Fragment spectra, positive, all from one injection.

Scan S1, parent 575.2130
big peaks, > 33 %: m/z 261.110 [C13H18NaO4+], 337.106 [C18H18NaO5+], 365.138 [C20H22NaO5+]
mid-size peaks, 8–33 %: m/z 233.080 [C11H14NaO4+], 338.108, 366.137, 575.211 [precursor]
small peaks, ≤ 8 %: m/z 149.060, 262.115, 263.086, 265.129 [C11H21O7+], 337.009, 365.080, 572.321
Likely Lyoniside, COc1cc(C2c3c(cc(OC)c(O)c3OC)CC(CO)C2COC2OCC(O)C(O)C2O)cc(OC)c1O or a close isomer (C27H36O12, [M+Na]+). A better scan would help confirm this. Observed at 3.3 min.
Possible structures for C27H36O12 [M+Na]+ (probability): Lyoniside, COc1cc(C2c3c(cc(OC)c(O)c3OC)CC(CO)C2COC2OCC(O)C(O)C2O)cc(OC)c1O (21%) | COc1cc(C2c3c(cc(OC)c(OC4OCC(O)C(O)C4O)c3OC)CC(CO)C2CO)cc(OC)c1O (4%) | none of these (75%)

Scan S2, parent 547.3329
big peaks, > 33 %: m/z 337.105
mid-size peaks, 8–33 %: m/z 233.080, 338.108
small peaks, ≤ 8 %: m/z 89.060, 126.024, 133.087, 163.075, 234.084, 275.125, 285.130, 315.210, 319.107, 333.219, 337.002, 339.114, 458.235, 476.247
Ion formula C24H51O13+; adduct and structure open. Some main peaks are unassigned, so the spectrum may be mixed. Observed at 3.3 min.

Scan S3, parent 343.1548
big peaks, > 33 %: m/z 105.034 [C7H5O+], 163.076 [C10H11O2+ loss of C10H12O3]
mid-size peaks, 8–33 %: m/z 164.078, 181.051 [C9H9O4+ loss of C11H14O]
small peaks, ≤ 8 %: m/z 86.097, 106.039, 110.070, 123.044, 128.109, 149.063, 155.070, 182.059, 215.025
Tentatively Di(propylene glycol) dibenzoate, CC(COCC(C)OC(=O)c1ccccc1)OC(=O)c1ccccc1 (C20H22O5, [M+H]+). Class: Benzene and substituted derivatives. Observed at 3.3 min.
Possible structures for C20H22O5 [M+H]+ (probability): Di(propylene glycol) dibenzoate, CC(COCC(C)OC(=O)c1ccccc1)OC(=O)c1ccccc1 (60%) | 2-(2-benzoyloxypropoxy)propyl benzoate, CC(COC(=O)c1ccccc1)OCC(C)OC(=O)c1ccccc1 (11%) | 3-(3-benzoyloxypropoxy)propyl benzoate, O=C(OCCCOCCCOC(=O)c1ccccc1)c1ccccc1 (10%) | 2-(1-benzoyloxypropan-2-yloxy)propyl benzoate, CC(COC(=O)c1ccccc1)OC(C)COC(=O)c1ccccc1 (9%) | none of these (10%)

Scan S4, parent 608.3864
big peaks, > 33 %: m/z 133.087 [C6H13O3+ from *CCOCCOCCO], 267.158 [C15H23O4+]
mid-size peaks, 8–33 %: m/z 89.060 [C4H9O2+ from *CCOCCO], 177.113 [C8H17O4+ from *CCOCCOCCOCCO], 365.136, 591.357 [C26H55O14+ loss of NH3]
small peaks, ≤ 8 %: m/z 86.098, 87.045 [C4H7O2+], 131.072 [C6H11O3+], 134.089, 149.059, 175.098 [C8H15O4+], 181.052, 215.021 [C8H7O7+], 221.137, 265.164, 268.165, 293.159 [C13H25O7+], 295.149, 296.100, 337.111, 366.137, 378.251, 399.079, 400.079, 419.140, 563.183, 592.362
[M+NH4]+ of C26H54O14, probably HO-PEG13-OH, OCCOCCOCCOCCOCCOCCOCCOCCOCCOCCOCCOCCOCCO. Class: Organooxygen compounds. Observed at 3.4 min.
Possible structures for C26H54O14 [M+NH4]+ (probability): HO-PEG13-OH, OCCOCCOCCOCCOCCOCCOCCOCCOCCOCCOCCOCCOCCO (70%) | none of these (30%)

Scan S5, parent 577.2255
big peaks, > 33 %: m/z 337.105 [C18H18NaO5+], 577.227 [precursor]
mid-size peaks, 8–33 %: m/z 261.111 [C13H18NaO4+], 365.135 [C20H22NaO5+]
small peaks, ≤ 8 %: m/z 149.061 [C9H9O2+], 167.070, 233.083 [C13H13O4+], 240.081, 243.086, 262.113, 263.122, 265.144, 267.156 [C13H24NaO4+], 338.109, 339.111, 366.141, 445.192, 479.167, 575.204
[M+Na]+ of C27H38O12; a weak lead is Ssioriside, COc1cc(CC(CO)C(COC2OCC(O)C(O)C2O)Cc2cc(OC)c(O)c(OC)c2)cc(OC)c1O or something close to it. This ion alone may not settle the call. Observed at 3.5 min.

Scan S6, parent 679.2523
big peaks, > 33 %: m/z 337.106 [C18H18NaO5+], 365.137
mid-size peaks, 8–33 %: m/z 338.112, 366.140
small peaks, ≤ 8 %: m/z 177.113, 339.119, 365.028, 367.142, 391.086, 497.175, 498.175
Tentative composition C38H40NaO10+. This ion alone may not settle the call. Observed at 3.5 min.

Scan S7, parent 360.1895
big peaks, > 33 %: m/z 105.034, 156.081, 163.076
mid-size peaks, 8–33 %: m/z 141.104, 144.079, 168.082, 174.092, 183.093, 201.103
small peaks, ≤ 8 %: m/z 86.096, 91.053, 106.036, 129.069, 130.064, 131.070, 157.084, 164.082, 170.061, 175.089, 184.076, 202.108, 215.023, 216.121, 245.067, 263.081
Low-mass fragments fit 156.081 C11H10N+, 141.104 C7H13N2O+. Tentative formulas, best first: C14H26N5O6+ (score 0.10, explains 84%). Observed at 3.5 min.

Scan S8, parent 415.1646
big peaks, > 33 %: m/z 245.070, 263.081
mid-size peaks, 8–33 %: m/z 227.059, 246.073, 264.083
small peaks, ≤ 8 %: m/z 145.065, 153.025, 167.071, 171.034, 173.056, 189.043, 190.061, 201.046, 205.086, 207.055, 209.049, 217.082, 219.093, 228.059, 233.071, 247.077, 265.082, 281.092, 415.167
Tentative composition C19H27O10+. Possibly formed in the source. Some main peaks are unassigned, so the spectrum may be mixed. Observed at 3.5 min.

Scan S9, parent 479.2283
big peaks, > 33 %: m/z 107.050 [C7H7O+]
mid-size peaks, 8–33 %: m/z 133.066 [C9H9O+], 147.080 [C10H11O+], 187.112 [C13H15O+], 281.154 [C19H21O2+ loss of C6H14O7]
small peaks, ≤ 8 %: m/z 108.053, 122.066, 145.065 [C10H9O+], 149.058, 161.095, 173.059, 215.024, 233.079
[M+H]+ of C25H34O9; a weak lead is OCC1OC(OC(CCc2ccc(O)cc2)CC(O)CCc2ccc(O)cc2)C(O)C(O)C1O or something close to it. Observed at 3.6 min.
Possible structures for C25H34O9 [M+H]+ (probability): OCC1OC(OC(CCc2ccc(O)cc2)CC(O)CCc2ccc(O)cc2)C(O)C(O)C1O (61%) | OCC1OC(OC(CCCCc2ccc(O)c(O)c2)CCc2ccc(O)cc2)C(O)C(O)C1O (5%) | none of these (34%)

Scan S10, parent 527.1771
big peaks, > 33 %: m/z 181.050 [C9H9O4+]
mid-size peaks, 8–33 %: m/z 153.055 [C8H9O3+], 182.054, 185.081 [C9H13O4+]
small peaks, ≤ 8 %: m/z 125.061, 140.047, 154.063, 155.071, 183.054, 186.085, 199.059, 325.093 [C15H17O8+], 326.097, 343.104
[M+H]+ of C24H30O13; a weak lead is COc1cc(C(=O)OCC2OC(Oc3cc(OC)c(OC)c(OC)c3)C(O)C(O)C2O)cc(OC)c1O or something close to it. Class: Tannins. Observed at 3.7 min.
Possible structures for C24H30O13 [M+H]+ (probability): COc1cc(C(=O)OCC2OC(Oc3cc(OC)c(OC)c(OC)c3)C(O)C(O)C2O)cc(OC)c1O (12%) | COc1cc(OC)c(OC2OC(COC(=O)c3cc(OC)c(O)c(OC)c3)C(O)C(O)C2O)c(OC)c1 (in silico) (4%) | none of these (84%)

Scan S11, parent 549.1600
big peaks, > 33 %: m/z 337.106 [C18H18NaO5+]
mid-size peaks, 8–33 %: m/z 233.079 [C11H14NaO4+], 338.108, 549.159 [precursor]
small peaks, ≤ 8 %: m/z 181.050, 234.084, 339.109
[M+Na]+ of C24H30O13; a weak lead is COc1cc(C(=O)OCC2OC(Oc3cc(OC)c(OC)c(OC)c3)C(O)C(O)C2O)cc(OC)c1O or something close to it. Class: Tannins. This ion alone may not settle the call. Observed at 3.7 min.

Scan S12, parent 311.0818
big peaks, > 33 %: m/z 108.045 [C6H6NO+], 156.012 [C6H6NO2S+ from *S(=O)(=O)c1ccc(N)cc1], 156.078 [C6H10N3O2+ from *Nc1cc(OC)nc(OC)n1]
mid-size peaks, 8–33 %: m/z 92.051 [C6H6N+ from *c1ccc(N)cc1], 154.062 [C6H8N3O2+ from *Nc1cc(OC)nc(OC)n1], 245.104 [C12H13N4O2+ loss of H2O2S], 311.082 [precursor]
small peaks, ≤ 8 %: m/z 93.055, 109.048, 110.061, 120.056, 124.051, 125.059, 126.066, 127.051, 141.054, 155.069, 157.015, 157.080, 158.009, 173.059, 218.024 [C6H8N3O4S+ from *S(=O)(=O)Nc1cc(OC)nc(OC)n1], 230.081, 236.034, 246.107
[M+H]+ of C12H14N4O4S, probably Sulfadimethoxine, COc1cc(NS(=O)(=O)c2ccc(N)cc2)nc(OC)n1. Class: Benzene and substituted derivatives. Observed at 3.9 min.
Possible structures for C12H14N4O4S [M+H]+ (probability): Sulfadimethoxine, COc1cc(NS(=O)(=O)c2ccc(N)cc2)nc(OC)n1 (79%) | sulphamoprine, COc1cc(OC)nc(NS(=O)(=O)c2ccc(N)cc2)n1 (9%) | Sulfadoxine, COc1ncnc(NS(=O)(=O)c2ccc(N)cc2)c1OC (5%) | none of these (7%)

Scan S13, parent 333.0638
big peaks, > 33 %: m/z 105.034 [C7H5O+], 149.060 [C9H9O2+ loss of C3H5N4NaO2S]
mid-size peaks, 8–33 %: m/z 150.064, 333.065 [precursor]
small peaks, ≤ 8 %: m/z 77.041, 95.049, 106.039, 149.025, 156.013, 156.078, 179.002, 181.069, 197.010, 215.024, 241.097, 255.117, 331.211
[M+Na]+ of C12H14N4O4S, probably Sulfadimethoxine, COc1cc(NS(=O)(=O)c2ccc(N)cc2)nc(OC)n1. Class: Benzene and substituted derivatives. This ion alone may not settle the call. Observed at 3.9 min.

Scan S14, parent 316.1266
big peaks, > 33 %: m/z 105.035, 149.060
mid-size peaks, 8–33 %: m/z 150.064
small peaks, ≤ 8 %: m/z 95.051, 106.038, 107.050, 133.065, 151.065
[M+H]+ of C18H18O5, probably Diethylene glycol dibenzoate, O=C(OCCOCCOC(=O)c1ccccc1)c1ccccc1. The selected precursor is its M+1 isotope peak. Observed at 4.0 min.

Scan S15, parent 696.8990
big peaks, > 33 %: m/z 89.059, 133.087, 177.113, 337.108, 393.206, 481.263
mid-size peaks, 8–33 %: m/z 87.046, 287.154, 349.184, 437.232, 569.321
Low-mass fragments fit 89.059 C4H9O2+, 87.046 C4H7O2+. Observed at 4.0 min.

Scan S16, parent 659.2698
big peaks, > 33 %: m/z 181.050 [C9H9O4+]
mid-size peaks, 8–33 %: m/z 107.049 [C7H7O+], 182.052, 199.061 [C9H11O5+]
small peaks, ≤ 8 %: m/z 155.070, 188.116, 211.136, 213.163, 282.180, 325.097, 337.101, 338.112, 343.105 [C15H19O9+], 349.163, 365.027
Tentative composition C34H43O13+. A better scan would help confirm this. Observed at 4.1 min.

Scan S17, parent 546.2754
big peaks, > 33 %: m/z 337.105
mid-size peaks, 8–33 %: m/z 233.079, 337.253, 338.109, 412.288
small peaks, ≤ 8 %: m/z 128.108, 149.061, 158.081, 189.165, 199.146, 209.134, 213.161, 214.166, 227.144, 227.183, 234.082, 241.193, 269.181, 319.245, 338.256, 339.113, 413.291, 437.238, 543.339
Tentative composition C26H44NO9S+. Some main peaks are unassigned, so the spectrum may be mixed. Observed at 4.1 min.

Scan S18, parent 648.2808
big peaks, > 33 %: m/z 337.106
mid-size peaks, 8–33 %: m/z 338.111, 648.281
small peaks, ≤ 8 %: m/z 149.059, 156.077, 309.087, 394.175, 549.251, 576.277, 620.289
Tentative formulas, best first: C36H42NO10+ (score 0.09, explains 95%). Observed at 4.2 min.

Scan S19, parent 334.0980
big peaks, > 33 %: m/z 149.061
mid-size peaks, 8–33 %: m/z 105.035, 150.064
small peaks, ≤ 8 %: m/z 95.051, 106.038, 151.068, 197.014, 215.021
Unassigned. Observed at 4.2 min.

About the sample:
Sample origin: Homo sapiens
Mass spectrometer: maXis
Preparation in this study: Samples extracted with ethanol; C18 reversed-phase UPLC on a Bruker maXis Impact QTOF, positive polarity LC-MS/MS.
This injection: method: C18 RP-UPLC maXis Impact positive mode; clinical group: healthy late preterm infant; material: feces
Accession: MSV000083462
